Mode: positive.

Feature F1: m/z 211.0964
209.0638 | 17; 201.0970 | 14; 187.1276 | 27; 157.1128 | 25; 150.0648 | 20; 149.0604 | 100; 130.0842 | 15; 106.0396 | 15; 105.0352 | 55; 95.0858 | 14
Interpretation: Best ion formula, uncertain: C11H15O4+. Some main peaks are unassigned, so the spectrum may be mixed. It comes off at 240 s.

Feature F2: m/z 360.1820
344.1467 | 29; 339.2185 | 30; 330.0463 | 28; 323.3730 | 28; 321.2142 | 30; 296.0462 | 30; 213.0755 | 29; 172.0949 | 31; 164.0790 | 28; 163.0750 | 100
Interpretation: Best ion formula, uncertain: C20H26NO5+. This scan alone may not settle the call. Some main peaks are unassigned, so the spectrum may be mixed. It comes off at 241 s.

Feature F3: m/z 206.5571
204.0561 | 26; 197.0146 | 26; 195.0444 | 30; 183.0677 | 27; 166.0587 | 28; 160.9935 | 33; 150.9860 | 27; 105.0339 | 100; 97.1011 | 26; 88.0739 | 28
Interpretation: Not annotated. It comes off at 247 s.

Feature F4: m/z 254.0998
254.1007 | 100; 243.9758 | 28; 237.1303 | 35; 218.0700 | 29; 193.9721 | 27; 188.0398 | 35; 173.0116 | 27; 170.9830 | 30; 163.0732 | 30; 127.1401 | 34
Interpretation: Best ion formula, uncertain: C10H17NNaO5+. This scan alone may not settle the call. Some main peaks are unassigned, so the spectrum may be mixed. It comes off at 247 s.

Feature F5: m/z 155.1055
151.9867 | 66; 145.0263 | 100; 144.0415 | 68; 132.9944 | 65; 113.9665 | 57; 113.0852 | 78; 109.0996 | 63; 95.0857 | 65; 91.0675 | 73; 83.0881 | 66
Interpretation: Best ion formula, uncertain: C9H15O2+. This scan alone may not settle the call. Some main peaks are unassigned, so the spectrum may be mixed. It comes off at 248 s.

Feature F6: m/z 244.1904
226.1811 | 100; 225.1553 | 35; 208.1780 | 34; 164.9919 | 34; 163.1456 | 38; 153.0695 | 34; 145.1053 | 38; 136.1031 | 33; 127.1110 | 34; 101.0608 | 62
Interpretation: Best ion formula, uncertain: C13H26NO3+. Some main peaks are unassigned, so the spectrum may be mixed. It comes off at 249 s.

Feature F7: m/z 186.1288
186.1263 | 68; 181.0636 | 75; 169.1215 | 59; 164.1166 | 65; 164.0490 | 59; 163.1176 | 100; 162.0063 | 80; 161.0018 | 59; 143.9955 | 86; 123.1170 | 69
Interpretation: Unassigned. It comes off at 253 s.

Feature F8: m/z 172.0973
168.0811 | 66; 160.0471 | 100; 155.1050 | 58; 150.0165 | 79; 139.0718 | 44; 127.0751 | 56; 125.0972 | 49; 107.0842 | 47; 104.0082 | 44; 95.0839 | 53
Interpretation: Best ion formula, uncertain: C8H14NO3+. Possibly formed in the source. Some main peaks are unassigned, so the spectrum may be mixed. It comes off at 254 s.

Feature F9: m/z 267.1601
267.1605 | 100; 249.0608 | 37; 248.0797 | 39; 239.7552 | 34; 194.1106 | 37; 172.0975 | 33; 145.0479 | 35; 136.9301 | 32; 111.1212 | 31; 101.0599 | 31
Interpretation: Best ion formula, uncertain: C15H23O4+. Some main peaks are unassigned, so the spectrum may be mixed. It comes off at 254 s.

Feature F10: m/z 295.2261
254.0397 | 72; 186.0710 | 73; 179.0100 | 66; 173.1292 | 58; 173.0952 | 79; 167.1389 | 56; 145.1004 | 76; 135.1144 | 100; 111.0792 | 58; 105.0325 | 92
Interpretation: Ion formula C18H31O3+; adduct and structure open. This scan alone may not settle the call. Some main peaks are unassigned, so the spectrum may be mixed. It comes off at 256 s.

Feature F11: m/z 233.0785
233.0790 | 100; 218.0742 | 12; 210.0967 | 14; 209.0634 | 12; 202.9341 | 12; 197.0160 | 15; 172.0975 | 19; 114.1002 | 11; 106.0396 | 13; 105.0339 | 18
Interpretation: Best ion formula, uncertain: C11H14NaO4+. This ion alone may not settle the call. It comes off at 257 s.

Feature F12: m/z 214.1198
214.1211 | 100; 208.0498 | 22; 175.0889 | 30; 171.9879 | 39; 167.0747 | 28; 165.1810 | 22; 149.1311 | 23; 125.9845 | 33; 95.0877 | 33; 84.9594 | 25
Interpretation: Ion formula C12H17NNaO+; adduct and structure open. This ion alone may not settle the call. Some main peaks are unassigned, so the spectrum may be mixed. It comes off at 258 s.

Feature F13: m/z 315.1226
302.1321 | 8; 295.2292 | 6; 272.1087 | 6; 255.0613 | 6; 216.0256 | 6; 150.0622 | 17; 149.0608 | 100 "C9H9O2+"; 106.0396 | 6; 105.0326 | 24 "C7H5O+"; 97.0991 | 6
Interpretation: Tentatively Diethylene glycol dibenzoate, O=C(OCCOCCOC(=O)c1ccccc1)c1ccccc1 or a related isomer (C18H18O5, [M+H]+). It comes off at 259 s.
Possible structures for C18H18O5 [M+H]+ (probability): Diethylene glycol dibenzoate, O=C(OCCOCCOC(=O)c1ccccc1)c1ccccc1: 0.43 | other: 0.57

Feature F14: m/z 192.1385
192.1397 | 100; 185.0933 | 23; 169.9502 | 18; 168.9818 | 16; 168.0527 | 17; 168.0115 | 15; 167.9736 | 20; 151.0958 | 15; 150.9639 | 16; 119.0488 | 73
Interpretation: Best ion formula, uncertain: C12H18NO+. Some main peaks are unassigned, so the spectrum may be mixed. It comes off at 260 s.

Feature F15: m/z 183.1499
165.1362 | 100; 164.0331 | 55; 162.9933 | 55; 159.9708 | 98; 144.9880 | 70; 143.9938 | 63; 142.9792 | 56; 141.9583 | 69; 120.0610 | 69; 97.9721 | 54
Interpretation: Best ion formula, uncertain: C10H19N2O+. This ion alone may not settle the call. Some main peaks are unassigned, so the spectrum may be mixed. It comes off at 261 s.

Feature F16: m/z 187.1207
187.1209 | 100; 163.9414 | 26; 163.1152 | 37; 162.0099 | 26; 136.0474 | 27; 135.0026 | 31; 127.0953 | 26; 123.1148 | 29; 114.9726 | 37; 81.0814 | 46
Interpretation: Best ion formula, uncertain: C10H16N2Na+. This ion alone may not settle the call. Some main peaks are unassigned, so the spectrum may be mixed. It comes off at 263 s.

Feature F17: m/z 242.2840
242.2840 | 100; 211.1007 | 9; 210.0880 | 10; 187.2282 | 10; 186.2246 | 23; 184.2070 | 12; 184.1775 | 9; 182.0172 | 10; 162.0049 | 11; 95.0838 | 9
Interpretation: Best ion formula, uncertain: C16H36N+. It comes off at 263 s.

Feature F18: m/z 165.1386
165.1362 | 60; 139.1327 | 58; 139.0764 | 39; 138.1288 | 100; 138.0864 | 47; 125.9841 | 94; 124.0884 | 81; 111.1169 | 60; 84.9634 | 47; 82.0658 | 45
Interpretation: Low-mass fragments fit 138.1288 C9H16N+, 111.1169 C8H15+, 82.0658 C5H8N+. It comes off at 266 s.

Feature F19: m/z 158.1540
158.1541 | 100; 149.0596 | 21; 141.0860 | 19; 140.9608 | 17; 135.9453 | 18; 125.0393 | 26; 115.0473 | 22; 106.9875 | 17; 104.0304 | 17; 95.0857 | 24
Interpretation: Best ion formula, uncertain: C9H20NO+. This scan alone may not settle the call. Some main peaks are unassigned, so the spectrum may be mixed. It comes off at 267 s.

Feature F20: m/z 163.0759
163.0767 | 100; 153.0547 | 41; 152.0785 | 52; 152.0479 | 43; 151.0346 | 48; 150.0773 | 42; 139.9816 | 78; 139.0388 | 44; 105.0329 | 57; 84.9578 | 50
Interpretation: Best ion formula, uncertain: C10H11O2+. This scan alone may not settle the call. Some main peaks are unassigned, so the spectrum may be mixed. It comes off at 268 s.

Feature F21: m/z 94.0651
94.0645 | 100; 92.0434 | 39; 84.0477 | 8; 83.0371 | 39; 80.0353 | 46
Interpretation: Best ion formula, uncertain: C6H8N+. Some main peaks are unassigned, so the spectrum may be mixed. It comes off at 270 s.

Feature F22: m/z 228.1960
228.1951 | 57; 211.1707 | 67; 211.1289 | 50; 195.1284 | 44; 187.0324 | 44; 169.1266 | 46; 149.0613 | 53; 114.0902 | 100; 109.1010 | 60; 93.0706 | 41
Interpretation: Ion formula C13H26NO2+; adduct and structure open. Some main peaks are unassigned, so the spectrum may be mixed. It comes off at 273 s.

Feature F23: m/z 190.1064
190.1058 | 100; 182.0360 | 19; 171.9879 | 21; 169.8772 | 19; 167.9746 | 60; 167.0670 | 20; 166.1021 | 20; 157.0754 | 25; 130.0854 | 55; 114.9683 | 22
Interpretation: Best ion formula, uncertain: C8H16NO4+. This scan alone may not settle the call. Some main peaks are unassigned, so the spectrum may be mixed. It comes off at 273 s.

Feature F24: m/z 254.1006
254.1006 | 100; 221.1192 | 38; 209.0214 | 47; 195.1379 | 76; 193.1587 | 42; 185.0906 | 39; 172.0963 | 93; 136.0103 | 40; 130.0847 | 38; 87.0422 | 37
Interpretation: Best ion formula, uncertain: C10H17NNaO5+. Some main peaks are unassigned, so the spectrum may be mixed. It comes off at 274 s.

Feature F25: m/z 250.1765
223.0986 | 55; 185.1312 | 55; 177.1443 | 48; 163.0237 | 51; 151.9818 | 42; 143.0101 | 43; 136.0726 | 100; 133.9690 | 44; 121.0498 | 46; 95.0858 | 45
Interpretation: Best ion formula, uncertain: C13H25NNaO2+. This ion alone may not settle the call. Some main peaks are unassigned, so the spectrum may be mixed. It comes off at 276 s.

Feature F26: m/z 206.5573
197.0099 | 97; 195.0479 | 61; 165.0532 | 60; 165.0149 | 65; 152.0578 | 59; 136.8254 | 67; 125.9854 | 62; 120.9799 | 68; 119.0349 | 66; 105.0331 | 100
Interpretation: No annotation. It comes off at 277 s.

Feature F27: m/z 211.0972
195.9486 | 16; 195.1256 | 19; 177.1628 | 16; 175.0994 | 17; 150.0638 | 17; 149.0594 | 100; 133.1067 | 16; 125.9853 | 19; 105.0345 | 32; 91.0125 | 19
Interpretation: Ion C11H15O4+, likely [M+H]+ of C11H14O4; structure open. Some main peaks are unassigned, so the spectrum may be mixed. It comes off at 278 s.

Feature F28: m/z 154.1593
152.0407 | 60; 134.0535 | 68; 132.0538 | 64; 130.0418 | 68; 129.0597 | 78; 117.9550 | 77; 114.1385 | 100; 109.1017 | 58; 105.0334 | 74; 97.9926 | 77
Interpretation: Best ion formula, uncertain: C10H20N+. This ion alone may not settle the call. Some main peaks are unassigned, so the spectrum may be mixed. It comes off at 286 s.

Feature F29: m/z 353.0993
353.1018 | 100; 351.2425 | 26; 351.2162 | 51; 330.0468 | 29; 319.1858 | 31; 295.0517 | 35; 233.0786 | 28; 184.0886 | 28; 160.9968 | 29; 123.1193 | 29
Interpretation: Best ion formula, uncertain: C18H18NaO6+. This ion alone may not settle the call. Some main peaks are unassigned, so the spectrum may be mixed. It comes off at 287 s.

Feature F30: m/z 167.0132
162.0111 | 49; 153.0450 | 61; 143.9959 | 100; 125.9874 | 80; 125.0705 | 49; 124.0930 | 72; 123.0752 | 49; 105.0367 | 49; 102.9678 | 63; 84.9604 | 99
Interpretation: Unknown. It comes off at 288 s.

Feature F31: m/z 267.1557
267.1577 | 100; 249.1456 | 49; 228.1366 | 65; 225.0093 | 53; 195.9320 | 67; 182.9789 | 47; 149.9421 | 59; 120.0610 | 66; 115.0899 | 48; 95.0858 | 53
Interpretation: Losses from the precursor: H2O to 249.1456. Low-mass fragments fit 95.0858 C7H11+. It comes off at 292 s.

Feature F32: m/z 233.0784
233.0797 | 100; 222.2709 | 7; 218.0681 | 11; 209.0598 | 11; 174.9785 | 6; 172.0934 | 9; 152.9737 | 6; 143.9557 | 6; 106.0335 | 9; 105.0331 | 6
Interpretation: Best ion formula, uncertain: C11H14NaO4+. This ion alone may not settle the call. It comes off at 296 s.

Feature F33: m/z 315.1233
313.2024 | 7; 283.0960 | 8 "C17H15O4+ (loss of CH4O)"; 263.9100 | 7; 251.0605 | 7; 210.9160 | 7; 209.1152 | 7; 194.0829 | 7; 150.0656 | 14; 149.0607 | 100 "C9H9O2+"; 105.0341 | 19 "C7H5O+"
Interpretation: [M+H]+ of C18H18O5; best candidate, uncertain: Diethylene glycol dibenzoate, O=C(OCCOCCOC(=O)c1ccccc1)c1ccccc1. It comes off at 297 s.
Possible structures for C18H18O5 [M+H]+ (probability): Diethylene glycol dibenzoate, O=C(OCCOCCOC(=O)c1ccccc1)c1ccccc1: 0.54 | other: 0.46

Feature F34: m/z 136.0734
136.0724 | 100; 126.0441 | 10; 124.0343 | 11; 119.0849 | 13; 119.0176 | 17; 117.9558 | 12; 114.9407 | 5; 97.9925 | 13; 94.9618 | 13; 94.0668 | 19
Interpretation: Best ion formula, uncertain: C6H11NNaO+. This scan alone may not settle the call. It comes off at 297 s.

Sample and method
Organism: Homo sapiens
Acquired on: maXis (Bruker Daltonics maXis series)
Preparation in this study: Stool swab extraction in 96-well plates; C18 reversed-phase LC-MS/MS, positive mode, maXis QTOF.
This injection: material: human stool
Data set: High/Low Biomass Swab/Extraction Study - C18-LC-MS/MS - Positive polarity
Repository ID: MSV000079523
